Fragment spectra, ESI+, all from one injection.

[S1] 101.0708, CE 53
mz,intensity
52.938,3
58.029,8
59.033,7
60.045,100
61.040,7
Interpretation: Tentative formulas, best first: C4H9N2O+ (78% of fragment height). If right, neutral C4H8N2O, [M+H]+. If C4H9N2O+: main product ions: 60.045 C2H6NO+, 58.029 C2H4NO+. The spectrum may be mixed. Observed at 1766 s.

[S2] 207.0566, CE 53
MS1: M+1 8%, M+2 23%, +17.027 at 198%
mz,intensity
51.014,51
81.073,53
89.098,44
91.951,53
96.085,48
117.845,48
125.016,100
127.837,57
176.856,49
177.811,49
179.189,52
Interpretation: Ion formula probably C12H12ClO+. May be an in-source fragment. Much of the strong signal is not assigned to this ion. Observed at 1767 s.

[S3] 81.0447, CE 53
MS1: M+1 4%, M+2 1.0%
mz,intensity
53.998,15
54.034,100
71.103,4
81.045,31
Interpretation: Ion formula probably C4H5N2+. Confidence 0.77. Observed at 1769 s.
Peak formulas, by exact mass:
- m/z 81.045 C4H5N2+ (precursor)
- m/z 54.034 C3H4N+ (HCN lost)
Ranked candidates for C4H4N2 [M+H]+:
- Pyrimidine, c1cncnc1 0.37
- Pyrazine, c1cnccn1 0.11
- Pyridazine, c1ccnnc1 0.03
- something else 0.49

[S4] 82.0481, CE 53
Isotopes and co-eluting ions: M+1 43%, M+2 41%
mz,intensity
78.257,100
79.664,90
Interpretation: Ion formula probably C4H5N2+. The selected precursor is its M+1 isotope peak. Observed at 1770 s.

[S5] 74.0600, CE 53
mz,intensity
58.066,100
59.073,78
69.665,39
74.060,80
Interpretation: Ion formula C3H8NO+; adduct and structure open. The spectrum may be mixed. Observed at 1770 s.

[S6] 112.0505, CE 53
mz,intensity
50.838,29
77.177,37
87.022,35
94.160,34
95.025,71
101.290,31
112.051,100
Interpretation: Ion formula C4H6N3O+; adduct and structure open. A better scan would help confirm this. Observed at 1770 s.

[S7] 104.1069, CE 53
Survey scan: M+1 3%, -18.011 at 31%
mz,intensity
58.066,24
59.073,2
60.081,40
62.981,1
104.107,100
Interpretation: [M]+ of C5H14NO; best candidate, uncertain: Choline, C[N+](C)(C)CCO. Likely class: Organonitrogen compounds. Confidence 0.67. Observed at 1773 s.
Peak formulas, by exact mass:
- m/z 104.107 C5H14NO+ (precursor)
- m/z 60.081 C3H10N+ (C2H4O lost)
- m/z 58.066 C3H8N+ (C2H6O lost)
Ranked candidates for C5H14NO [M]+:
- Choline, C[N+](C)(C)CCO 0.67
- something else 0.33

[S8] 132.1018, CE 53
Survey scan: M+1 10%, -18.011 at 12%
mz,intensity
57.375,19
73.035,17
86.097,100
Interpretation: C6H14NO2+; most likely C6H13NO2 as [M+H]+. No structure assigned. Likely class: Carboxylic acids and derivatives. A better scan would help confirm this. Confidence 0.73. Observed at 1773 s.
Peak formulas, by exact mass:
- m/z 86.097 C5H12N+ (CH2O2 lost)
Ranked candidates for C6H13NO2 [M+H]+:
- Isoleucine, CCC(C)C(N)C(=O)O 0.25
- Leucine, CC(C)CC(N)C(=O)O 0.05
- something else 0.70

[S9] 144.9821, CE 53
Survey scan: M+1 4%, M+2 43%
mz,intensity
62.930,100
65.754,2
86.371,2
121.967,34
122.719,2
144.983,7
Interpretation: Reads as inorganic or metal-containing ion. Confidence 0.80. Observed at 1773 s.

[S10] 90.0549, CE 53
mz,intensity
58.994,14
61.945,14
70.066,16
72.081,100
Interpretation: Ion formula C3H8NO2+; adduct and structure open. Much of the strong signal is not assigned to this ion. Observed at 1773 s.

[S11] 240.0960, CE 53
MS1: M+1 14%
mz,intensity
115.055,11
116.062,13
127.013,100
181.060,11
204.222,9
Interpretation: Ion formula C13H17ClNO+; adduct and structure open. The selected precursor is its M+2 isotope peak. Observed at 1773 s.

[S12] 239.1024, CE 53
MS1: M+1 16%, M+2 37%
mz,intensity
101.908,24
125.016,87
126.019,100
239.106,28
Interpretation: Ion formula probably C11H15N2O4+. A better scan would help confirm this. Observed at 1773 s.

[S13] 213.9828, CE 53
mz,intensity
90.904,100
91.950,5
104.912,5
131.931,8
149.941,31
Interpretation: Reads as inorganic or metal-containing ion. A better scan would help confirm this. Confidence 0.78. Observed at 1774 s.

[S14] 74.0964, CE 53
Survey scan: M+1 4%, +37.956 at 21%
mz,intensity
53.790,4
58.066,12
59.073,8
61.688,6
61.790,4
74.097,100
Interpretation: Ion formula C4H12N+; adduct and structure open. Confidence 1.00. Observed at 1776 s.
Peak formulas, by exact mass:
- m/z 74.097 C4H12N+ (precursor)
- m/z 58.066 C3H8N+ (CH4 lost)
Ranked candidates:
- Tetramethylammonium, C[N+](C)(C)C as [M]+ 0.30
- N,N-Dimethylethylamine, CCN(C)C as [M+H]+ 0.09
- something else 0.61

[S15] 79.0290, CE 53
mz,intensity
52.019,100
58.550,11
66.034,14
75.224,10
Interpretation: C4H3N2+; most likely C4H2N2 as [M+H]+. No structure assigned. Confidence 0.95. Observed at 1776 s.
Peak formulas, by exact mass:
- m/z 52.019 C3H2N+ (HCN lost)
Ranked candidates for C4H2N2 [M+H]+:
- fumaronitrile, N#CC=CC#N 0.30
- C1=NC1=C1C=N1 (in silico) 0.03
- something else 0.67

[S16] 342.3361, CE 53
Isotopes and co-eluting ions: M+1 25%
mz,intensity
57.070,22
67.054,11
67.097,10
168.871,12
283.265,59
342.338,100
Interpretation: Tentatively hexadecanoylcholine, CCCCCCCCCCCCCCCC(=O)OCC[N+](C)(C)C or a related isomer (C21H44NO2, [M]+). Confidence 0.51. Observed at 1777 s.
Peak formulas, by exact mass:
- m/z 342.338 C21H44NO2+ (precursor)
- m/z 283.265 C18H35O2+ (C3H9N lost)
- m/z 67.054 C5H7+
- m/z 57.070 C4H9+
Ranked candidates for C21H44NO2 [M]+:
- hexadecanoylcholine, CCCCCCCCCCCCCCCC(=O)OCC[N+](C)(C)C 0.36
- something else 0.64

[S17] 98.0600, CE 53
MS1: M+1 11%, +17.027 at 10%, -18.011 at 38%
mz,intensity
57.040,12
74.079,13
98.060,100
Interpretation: Ion formula probably C5H8NO+. A better scan would help confirm this. Observed at 1777 s.

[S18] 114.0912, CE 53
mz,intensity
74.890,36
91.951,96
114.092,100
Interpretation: Ion formula C6H12NO+; adduct and structure open. A better scan would help confirm this. The spectrum may be mixed. Observed at 1777 s.

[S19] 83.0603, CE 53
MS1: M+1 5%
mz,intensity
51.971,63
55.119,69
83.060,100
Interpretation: Ion formula C4H7N2+; adduct and structure open. A better scan would help confirm this. Much of the strong signal is not assigned to this ion. Observed at 1780 s.

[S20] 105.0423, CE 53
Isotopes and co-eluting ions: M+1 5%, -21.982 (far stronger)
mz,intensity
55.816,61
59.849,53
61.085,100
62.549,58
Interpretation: Ion formula probably C4H6N2Na+. This ion alone may not settle the call. Much of the strong signal is not assigned to this ion. Observed at 1783 s.

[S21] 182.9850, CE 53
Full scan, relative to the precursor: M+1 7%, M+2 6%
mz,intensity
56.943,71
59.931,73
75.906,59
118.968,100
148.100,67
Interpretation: Reads as inorganic or metal-containing ion. Confidence 0.65. Observed at 1783 s.

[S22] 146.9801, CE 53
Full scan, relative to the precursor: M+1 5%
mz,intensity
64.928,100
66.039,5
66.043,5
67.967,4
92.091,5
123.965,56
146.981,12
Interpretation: Reads as inorganic or metal-containing ion. Confidence 0.65. Observed at 1783 s.

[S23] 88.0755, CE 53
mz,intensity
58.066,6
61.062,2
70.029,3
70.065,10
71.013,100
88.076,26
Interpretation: Ion formula C4H10NO+; adduct and structure open. Much of the strong signal is not assigned to this ion. The spectrum may be mixed. Observed at 1783 s.

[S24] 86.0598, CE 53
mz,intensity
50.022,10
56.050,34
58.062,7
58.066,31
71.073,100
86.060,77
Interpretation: C4H8NO+; most likely C4H7NO as [M+H]+. No structure assigned. The spectrum may be mixed. Observed at 1783 s.

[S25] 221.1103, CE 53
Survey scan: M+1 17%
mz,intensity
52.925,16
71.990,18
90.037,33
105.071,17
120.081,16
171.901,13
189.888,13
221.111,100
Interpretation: [M+H]+ of C12H16N2S; best candidate, uncertain: Xylazine, Cc1cccc(C)c1NC1=NCCCS1. Confidence 0.64. Observed at 1783 s.
Peak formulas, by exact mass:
- m/z 221.111 C12H17N2S+ (precursor)
- m/z 120.081 C8H10N+
- m/z 105.071 C8H9+
- m/z 90.037 C3H8NS+
- m/z 71.990 C2H2NS+
Ranked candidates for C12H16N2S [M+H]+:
- Xylazine, Cc1cccc(C)c1NC1=NCCCS1 0.64
- something else 0.36

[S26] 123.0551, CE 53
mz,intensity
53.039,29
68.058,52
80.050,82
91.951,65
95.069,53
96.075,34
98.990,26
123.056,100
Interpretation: [M+H]+ of C6H6N2O, probably Nicotinamide, NC(=O)c1cccnc1. The spectrum may be mixed. Observed at 1784 s.

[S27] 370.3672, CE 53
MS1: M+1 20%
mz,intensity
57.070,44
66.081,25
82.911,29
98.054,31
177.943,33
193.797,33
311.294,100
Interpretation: Ion formula C23H48NO2+; adduct and structure open. Much of the strong signal is not assigned to this ion. Observed at 1784 s.

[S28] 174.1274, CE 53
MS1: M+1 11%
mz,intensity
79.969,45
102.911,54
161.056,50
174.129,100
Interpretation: Ion formula probably C12H16N+. A better scan would help confirm this. Much of the strong signal is not assigned to this ion. Observed at 1784 s.

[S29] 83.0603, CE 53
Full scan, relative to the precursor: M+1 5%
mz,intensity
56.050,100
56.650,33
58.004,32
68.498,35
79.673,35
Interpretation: Ion formula C4H7N2+; adduct and structure open. A better scan would help confirm this. Much of the strong signal is not assigned to this ion. Observed at 1786 s.

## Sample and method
Sample origin: Rattus norvegicus
MS platform: Thermo Q Exactive Orbitrap
Study design: Untargeted serum metabolomics of rats tested the effect of chronic social isolation, a depression model, and of chronic fluoxetine treatment. Group-housed control and isolated rats received fluoxetine or saline vehicle for 3 weeks.
Dose: 15 mg/kg/day
Time: 3 weeks treatment
Health: control (group housed)
Treatment: fluoxetine
Material: serum
Study: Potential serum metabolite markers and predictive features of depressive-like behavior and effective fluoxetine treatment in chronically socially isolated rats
